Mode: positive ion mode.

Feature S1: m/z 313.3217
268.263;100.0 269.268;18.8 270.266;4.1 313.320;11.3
Likely N-[3-(dimethylamino)propyl]tetradecanamide, CCCCCCCCCCCCCC(=O)NCCCN(C)C or a close isomer (C19H40N2O, [M+H]+). Class: Fatty Acyls. RT 6.7 min.
Structure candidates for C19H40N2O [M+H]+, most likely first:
N-[3-(dimethylamino)propyl]tetradecanamide, CCCCCCCCCCCCCC(=O)NCCCN(C)C, p=0.81
not listed, p=0.19
Peak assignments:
313.320 = C19H41N2O+ precursor
268.263 = C17H34NO+ (loss of C2H7N)

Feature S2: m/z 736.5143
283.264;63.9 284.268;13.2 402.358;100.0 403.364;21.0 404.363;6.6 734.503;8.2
Ranked ion formulas (unconfirmed): C38H75NO10P+ 0.22; C45H70NO7+ 0.10. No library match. RT 7.7 min.

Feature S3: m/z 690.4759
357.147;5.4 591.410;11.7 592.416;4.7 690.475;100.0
Best ion formula, uncertain: C34H69NNaO11+. Another ion of the same compound would help confirm this. RT 7.7 min.

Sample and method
Study organism: Homo sapiens
Instrument: maXis
Preparation in this study: Dust extracts analysed by reversed-phase LC on a Bruker maXis QTOF, positive mode data-dependent MS/MS, m/z 50-2000, 16 min gradient.
Material: child mattress dust
Health: no asthma
Project: Mattress Dust
Keywords: asthma
